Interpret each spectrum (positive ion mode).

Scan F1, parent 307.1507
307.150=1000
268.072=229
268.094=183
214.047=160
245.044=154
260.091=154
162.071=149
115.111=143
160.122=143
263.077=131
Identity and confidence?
Best ion formula, uncertain: C17H23O5+. A better scan would help confirm this. Retention time: 3.2 min.

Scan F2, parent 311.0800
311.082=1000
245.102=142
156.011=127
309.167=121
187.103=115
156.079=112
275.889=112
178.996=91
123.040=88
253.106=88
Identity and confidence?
Tentatively Sulfadimethoxine, COc1cc(NS(=O)(=O)c2ccc(N)cc2)nc(OC)n1 (C12H14N4O4S, [M+H]+). Class: Benzene and substituted derivatives. Retention time: 3.5 min.
Possible structures for C12H14N4O4S [M+H]+ (probability): Sulfadimethoxine, COc1cc(NS(=O)(=O)c2ccc(N)cc2)nc(OC)n1, p=0.56; Sulfadoxine, COc1ncnc(NS(=O)(=O)c2ccc(N)cc2)c1OC, p=0.09; sulphamoprine, COc1cc(OC)nc(NS(=O)(=O)c2ccc(N)cc2)n1, p=0.03; something else, p=0.32

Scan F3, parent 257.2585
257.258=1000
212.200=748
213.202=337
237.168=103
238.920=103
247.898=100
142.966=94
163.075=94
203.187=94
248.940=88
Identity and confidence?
Mass differences fit C2H7N to 212.200. Best ion formula, uncertain: C15H33N2O+. A better scan would help confirm this. Retention time: 4.0 min.

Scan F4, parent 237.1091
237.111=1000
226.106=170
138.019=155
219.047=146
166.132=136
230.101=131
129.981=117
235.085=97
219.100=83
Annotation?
Mass differences fit H2O to 219.100. Ion formula C11H18NaO4+; adduct and structure open. This ion alone may not settle the call. Retention time: 3.8 min.

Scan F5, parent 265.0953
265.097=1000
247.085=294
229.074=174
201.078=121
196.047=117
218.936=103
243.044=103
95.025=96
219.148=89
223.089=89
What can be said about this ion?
Mass differences fit H2O to 247.085, 2 H2O to 229.074. Best ion formula, uncertain: C16H13N2O2+. A better scan would help confirm this. Retention time: 3.6 min.

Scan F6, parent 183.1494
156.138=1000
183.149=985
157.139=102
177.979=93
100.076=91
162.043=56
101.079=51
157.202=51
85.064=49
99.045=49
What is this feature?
Mass differences fit HCN to 156.138. Likely formula C10H18N2O ([M+H]+, ion C10H19N2O+). A better scan would help confirm this. Retention time: 3.3 min.

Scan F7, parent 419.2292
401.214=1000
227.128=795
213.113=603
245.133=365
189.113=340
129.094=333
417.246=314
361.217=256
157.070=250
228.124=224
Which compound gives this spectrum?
Best ion formula, uncertain: C20H35O9+. A better scan would help confirm this. Much of the strong signal is not assigned to this ion. Retention time: 4.1 min.

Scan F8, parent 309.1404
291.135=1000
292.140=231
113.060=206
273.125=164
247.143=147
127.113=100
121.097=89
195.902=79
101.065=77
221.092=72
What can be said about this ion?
Likely formula C15H20N2O5 ([M+H]+, ion C15H21N2O5+). A better scan would help confirm this. Retention time: 3.2 min.

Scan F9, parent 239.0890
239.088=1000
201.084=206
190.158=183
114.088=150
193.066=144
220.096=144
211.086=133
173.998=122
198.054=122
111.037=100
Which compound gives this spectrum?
Ion formula C10H16NaO5+; adduct and structure open. This ion alone may not settle the call. Retention time: 3.1 min.

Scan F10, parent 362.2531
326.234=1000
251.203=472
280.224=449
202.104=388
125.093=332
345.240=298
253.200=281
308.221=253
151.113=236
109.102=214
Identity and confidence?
Mass differences fit 2 H2O to 326.234, 3 H2O to 308.221. Ion formula C18H36NO6+; adduct and structure open. A better scan would help confirm this. Much of the strong signal is not assigned to this ion. Retention time: 3.3 min.

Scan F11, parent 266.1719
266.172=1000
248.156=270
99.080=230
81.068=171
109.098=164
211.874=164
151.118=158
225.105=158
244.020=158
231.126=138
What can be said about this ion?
Best ion formula, uncertain: C13H25NNaO3+. This ion alone may not settle the call. Retention time: 4.1 min.

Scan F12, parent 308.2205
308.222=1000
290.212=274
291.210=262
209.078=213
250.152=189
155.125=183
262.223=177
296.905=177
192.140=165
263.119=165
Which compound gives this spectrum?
Mass differences fit H2O to 290.212. Best ion formula, uncertain: C18H30NO3+. A better scan would help confirm this. Much of the strong signal is not assigned to this ion. Retention time: 3.7 min.

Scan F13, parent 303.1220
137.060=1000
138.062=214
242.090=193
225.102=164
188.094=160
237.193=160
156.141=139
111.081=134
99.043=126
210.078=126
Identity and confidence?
Best ion formula, uncertain: C17H19O5+. Much of the strong signal is not assigned to this ion. Retention time: 3.5 min.

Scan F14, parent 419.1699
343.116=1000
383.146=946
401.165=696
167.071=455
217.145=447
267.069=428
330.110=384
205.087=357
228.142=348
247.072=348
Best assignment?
Mass differences fit 2 H2O to 383.146. Tentatively syringaresinol, COc1cc(C2OCC3C(c4cc(OC)c(O)c(OC)c4)OCC23)cc(OC)c1O or a related isomer (C22H26O8, [M+H]+). Retention time: 3.6 min.

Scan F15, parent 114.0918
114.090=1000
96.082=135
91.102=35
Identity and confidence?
Mass differences fit H2O to 96.082. Likely formula C6H11NO ([M+H]+, ion C6H12NO+). A better scan would help confirm this. Retention time: 3.4 min.

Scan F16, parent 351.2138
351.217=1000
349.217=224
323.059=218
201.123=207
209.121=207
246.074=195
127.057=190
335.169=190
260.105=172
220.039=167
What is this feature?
Best ion formula, uncertain: C20H31O5+. A better scan would help confirm this. Much of the strong signal is not assigned to this ion. Retention time: 3.7 min.

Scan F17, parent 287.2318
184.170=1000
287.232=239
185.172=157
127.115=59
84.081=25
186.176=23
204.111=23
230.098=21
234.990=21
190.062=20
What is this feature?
[M+H]+ of C15H30N2O3, probably carboxymethyl-dimethyl-[3-(octanoylamino)propyl]azanium, CCCCCCCC(=O)NCCC[N+](C)(C)CC(=O)[O-]. A better scan would help confirm this. Retention time: 3.2 min.
Possible structures for C15H30N2O3 [M+H]+ (probability): carboxymethyl-dimethyl-[3-(octanoylamino)propyl]azanium, CCCCCCCC(=O)NCCC[N+](C)(C)CC(=O)[O-], p=0.72; something else, p=0.28

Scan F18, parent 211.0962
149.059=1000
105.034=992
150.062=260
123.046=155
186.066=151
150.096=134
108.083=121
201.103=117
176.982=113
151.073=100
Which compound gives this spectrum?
[M+H]+ of C11H14O4, probably 2-(2-Hydroxyethoxy)ethyl benzoate, O=C(OCCOCCO)c1ccccc1. Class: Benzene and substituted derivatives. A better scan would help confirm this. Retention time: 3.3 min.
Possible structures for C11H14O4 [M+H]+ (probability): 2-(2-Hydroxyethoxy)ethyl benzoate, O=C(OCCOCCO)c1ccccc1, p=0.76; something else, p=0.24

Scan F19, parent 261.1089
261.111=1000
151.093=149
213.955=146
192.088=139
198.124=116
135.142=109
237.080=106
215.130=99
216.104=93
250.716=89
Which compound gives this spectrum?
Best ion formula, uncertain: C13H18NaO4+. This ion alone may not settle the call. Retention time: 4.1 min.

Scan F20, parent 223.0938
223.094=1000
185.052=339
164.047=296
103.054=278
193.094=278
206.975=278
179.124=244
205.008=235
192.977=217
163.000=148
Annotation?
Best ion formula, uncertain: C10H16NaO4+. This ion alone may not settle the call. Much of the strong signal is not assigned to this ion. Retention time: 3.3 min.

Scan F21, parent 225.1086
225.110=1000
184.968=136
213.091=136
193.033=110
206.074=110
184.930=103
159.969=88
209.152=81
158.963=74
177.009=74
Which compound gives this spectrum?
Ion formula C10H18NaO4+; adduct and structure open. This ion alone may not settle the call. Retention time: 3.9 min.

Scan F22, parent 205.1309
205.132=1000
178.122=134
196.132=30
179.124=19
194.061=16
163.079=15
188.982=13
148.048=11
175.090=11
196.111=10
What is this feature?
Mass differences fit HCN to 178.122. Best ion formula, uncertain: C10H18N2NaO+. A better scan would help confirm this. Retention time: 3.2 min.

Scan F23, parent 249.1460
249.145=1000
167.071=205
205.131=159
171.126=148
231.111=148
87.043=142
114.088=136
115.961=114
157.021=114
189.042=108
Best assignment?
Best ion formula, uncertain: C13H22NaO3+. This ion alone may not settle the call. Retention time: 3.6 min.

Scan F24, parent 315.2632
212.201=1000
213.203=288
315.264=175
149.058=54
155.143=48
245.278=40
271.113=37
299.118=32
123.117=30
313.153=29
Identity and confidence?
Tentatively 2-[3-(decanoylamino)propyl-dimethylazaniumyl]acetate, CCCCCCCCCC(=O)NCCC[N+](C)(C)CC(=O)[O-] (C17H34N2O3, [M+H]+). A better scan would help confirm this. Retention time: 4.0 min.
Possible structures for C17H34N2O3 [M+H]+ (probability): 2-[3-(decanoylamino)propyl-dimethylazaniumyl]acetate, CCCCCCCCCC(=O)NCCC[N+](C)(C)CC(=O)[O-], p=0.62; something else, p=0.38

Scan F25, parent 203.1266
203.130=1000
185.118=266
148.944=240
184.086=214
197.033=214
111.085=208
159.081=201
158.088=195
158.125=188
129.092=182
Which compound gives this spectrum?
Mass differences fit H2O to 185.118. Ion formula C10H19O4+; adduct and structure open. A better scan would help confirm this. Retention time: 3.9 min.

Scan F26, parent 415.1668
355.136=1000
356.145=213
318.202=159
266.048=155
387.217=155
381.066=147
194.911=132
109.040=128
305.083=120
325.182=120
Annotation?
Formula candidates: C22H27N2O4S+ (72% of fragment height). Retention time: 3.1 min.

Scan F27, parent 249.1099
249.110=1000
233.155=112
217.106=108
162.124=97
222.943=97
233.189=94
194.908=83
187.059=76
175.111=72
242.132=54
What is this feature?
Mass differences fit C2H2O3 to 175.111. Ion formula C12H18NaO4+; adduct and structure open. This ion alone may not settle the call. Retention time: 3.7 min.

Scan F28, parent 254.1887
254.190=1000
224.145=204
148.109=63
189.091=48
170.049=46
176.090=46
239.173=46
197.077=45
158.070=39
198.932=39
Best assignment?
Best ion formula, uncertain: C18H24N+. A better scan would help confirm this. Retention time: 3.8 min.

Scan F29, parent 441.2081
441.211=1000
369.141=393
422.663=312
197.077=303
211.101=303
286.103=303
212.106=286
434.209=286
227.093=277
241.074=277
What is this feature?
Best ion formula, uncertain: C20H34NaO9+. This ion alone may not settle the call. Much of the strong signal is not assigned to this ion. Retention time: 4.1 min.

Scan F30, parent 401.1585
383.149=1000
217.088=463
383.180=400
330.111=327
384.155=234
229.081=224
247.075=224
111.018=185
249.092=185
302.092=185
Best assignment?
Mass differences fit H2O to 383.149. Best ion formula, uncertain: C22H25O7+. A better scan would help confirm this. Much of the strong signal is not assigned to this ion. Retention time: 3.1 min.

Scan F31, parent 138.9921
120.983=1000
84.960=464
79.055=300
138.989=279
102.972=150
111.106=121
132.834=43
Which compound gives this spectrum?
Likely inorganic or metal-containing ion. Retention time: 3.8 min.

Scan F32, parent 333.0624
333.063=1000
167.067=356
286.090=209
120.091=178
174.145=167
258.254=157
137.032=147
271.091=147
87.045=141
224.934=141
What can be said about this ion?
Ion formula C12H14N4NaO4S+; adduct and structure open. This ion alone may not settle the call. Retention time: 3.5 min.

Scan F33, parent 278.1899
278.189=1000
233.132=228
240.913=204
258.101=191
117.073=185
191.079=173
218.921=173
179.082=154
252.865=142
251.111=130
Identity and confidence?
Mass differences fit C2H7N to 233.132. Ion formula C20H24N+; adduct and structure open. A better scan would help confirm this. Retention time: 4.1 min.

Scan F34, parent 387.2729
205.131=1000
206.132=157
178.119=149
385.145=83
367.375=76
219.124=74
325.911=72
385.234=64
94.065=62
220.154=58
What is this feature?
Ion formula C20H36N4NaO2+; adduct and structure open. A better scan would help confirm this. Retention time: 3.3 min.

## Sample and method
Organism: Homo sapiens
MS platform: maXis
Method: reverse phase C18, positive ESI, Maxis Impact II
Clinical group: healthy
Material: skin swab, chest
Time: Week 7
Dataset: Lululemon clothes study
